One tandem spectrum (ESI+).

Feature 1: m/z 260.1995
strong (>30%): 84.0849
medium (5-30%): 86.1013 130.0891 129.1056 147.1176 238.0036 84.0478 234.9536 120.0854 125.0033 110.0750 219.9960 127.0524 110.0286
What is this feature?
Ion formula probably C12H26N3O3+. Some main peaks are unassigned, so the spectrum may be mixed. RT = 46 s

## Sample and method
Source: Mus musculus
Instrument: impact
Health: Chagas disease (infected)
Time: day 17 post-infection
Treatment: Trypanosoma cruzi infection (CL+Luc)
Infection phase: post
Extract: 50% methanol
Method: LC-MS C18 positive ESI, maXis Impact
Material: feces
Latitude and longitude as deposited: 32.84 N, 117.26 W
